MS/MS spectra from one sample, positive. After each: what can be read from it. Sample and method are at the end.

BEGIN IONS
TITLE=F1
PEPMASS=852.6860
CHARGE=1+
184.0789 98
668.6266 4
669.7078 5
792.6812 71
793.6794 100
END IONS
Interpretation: Ion formula probably C50H95NO7P+. This scan alone may not settle the call. It comes off at 23.3 min.

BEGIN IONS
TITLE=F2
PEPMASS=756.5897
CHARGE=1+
337.2774 18 C24H35N+•
420.3520 100
738.6562 13
END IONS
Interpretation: Ion formula probably C43H83NO7P+. Class: Glycerophospholipids. It comes off at 23.3 min.

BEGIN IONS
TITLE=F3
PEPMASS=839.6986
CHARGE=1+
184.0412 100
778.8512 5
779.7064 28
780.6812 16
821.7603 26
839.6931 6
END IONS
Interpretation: Ion formula probably C49H96N2O6P+. This scan alone may not settle the call. It comes off at 23.3 min.

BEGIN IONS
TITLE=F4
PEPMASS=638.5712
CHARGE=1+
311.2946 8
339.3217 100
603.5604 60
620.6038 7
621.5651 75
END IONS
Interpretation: Ion formula probably C39H76NO5+. This scan alone may not settle the call. It comes off at 23.4 min.

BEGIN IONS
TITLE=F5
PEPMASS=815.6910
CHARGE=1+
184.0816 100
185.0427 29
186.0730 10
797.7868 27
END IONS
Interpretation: Ion formula probably C47H94N2O6P+. The selected precursor is its M+2 isotope peak. It comes off at 23.4 min.

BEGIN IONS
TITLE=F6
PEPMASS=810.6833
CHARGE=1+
629.7086 3
630.6593 19
648.6715 8
669.6571 4
750.6332 35
751.6312 22 C45H85NO7+•
792.6750 100 C48H90NO7+ (H2O lost)
END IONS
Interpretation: Ion formula probably C48H92NO8+. This scan alone may not settle the call. It comes off at 23.5 min.

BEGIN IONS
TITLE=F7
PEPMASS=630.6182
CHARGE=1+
264.2658 42
282.2674 4
600.6079 10 C41H78NO+ (CH2O lost)
612.6058 100 C42H78NO+ (H2O lost)
613.5076 3
630.6201 18 C42H80NO2+ (precursor)
END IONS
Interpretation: Ion formula probably C42H80NO2+. It comes off at 23.5 min.
Chance of each structure for C42H79NO2 [M+H]+: N-(3-hydroxyoctadec-4-en-2-yl)tetracosa-2,4-dienamide, CCCCCCCCCCCCCC=CC(O)C(C)NC(=O)C=CC=CCCCCCCCCCCCCCCCCCCC, p=11%; none of these, p=89%

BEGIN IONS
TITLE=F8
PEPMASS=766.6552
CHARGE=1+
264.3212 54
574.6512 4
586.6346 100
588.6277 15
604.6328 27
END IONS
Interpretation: Composition C46H88NO7+; not identified further. This scan alone may not settle the call. It comes off at 23.5 min.

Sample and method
Sample origin: Homo sapiens
Acquired on: LTQ Velos ETD
Study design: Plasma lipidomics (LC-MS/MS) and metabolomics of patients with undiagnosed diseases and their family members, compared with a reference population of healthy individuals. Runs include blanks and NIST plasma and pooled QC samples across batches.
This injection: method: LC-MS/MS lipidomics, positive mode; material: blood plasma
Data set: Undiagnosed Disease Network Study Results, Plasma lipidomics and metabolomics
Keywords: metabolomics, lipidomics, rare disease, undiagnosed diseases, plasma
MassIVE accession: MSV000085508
